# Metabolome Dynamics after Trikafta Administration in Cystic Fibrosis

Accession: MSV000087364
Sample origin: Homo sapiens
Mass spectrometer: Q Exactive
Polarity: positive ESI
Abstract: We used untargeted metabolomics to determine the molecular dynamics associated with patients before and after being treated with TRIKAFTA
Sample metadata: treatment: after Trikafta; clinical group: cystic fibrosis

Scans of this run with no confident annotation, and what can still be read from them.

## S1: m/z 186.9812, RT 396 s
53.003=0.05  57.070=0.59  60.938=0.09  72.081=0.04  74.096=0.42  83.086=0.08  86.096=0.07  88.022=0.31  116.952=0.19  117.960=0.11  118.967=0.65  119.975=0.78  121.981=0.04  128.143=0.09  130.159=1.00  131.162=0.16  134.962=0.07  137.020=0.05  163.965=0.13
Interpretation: Reads as inorganic or metal-containing ion. This scan alone may not settle the call. (p = 0.78)

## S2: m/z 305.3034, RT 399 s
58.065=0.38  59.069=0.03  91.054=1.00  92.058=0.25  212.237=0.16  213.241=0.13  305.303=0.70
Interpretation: [M]+ of C21H38N: Benzododecinium, CCCCCCCCCCCC[N+](C)(C)Cc1ccccc1, or an isomer much like it. Class: Benzene and substituted derivatives. What was isolated is the M+1 isotope of that ion. (p = 0.92)

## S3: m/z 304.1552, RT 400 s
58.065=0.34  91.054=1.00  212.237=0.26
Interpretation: Likely Cocaine, COC(=O)C1C(OC(=O)c2ccccc2)CC2CCC1N2C (C17H21NO4, [M+H]+). Class: Benzene and substituted derivatives. This scan alone may not settle the call. (p = 0.83).
Peak assignments: 58.065 = C3H8N+; 91.054 = C7H7+
Chance of each structure for C17H21NO4 [M+H]+: Cocaine, COC(=O)C1C(OC(=O)c2ccccc2)CC2CCC1N2C (0.83); none of these (0.17)
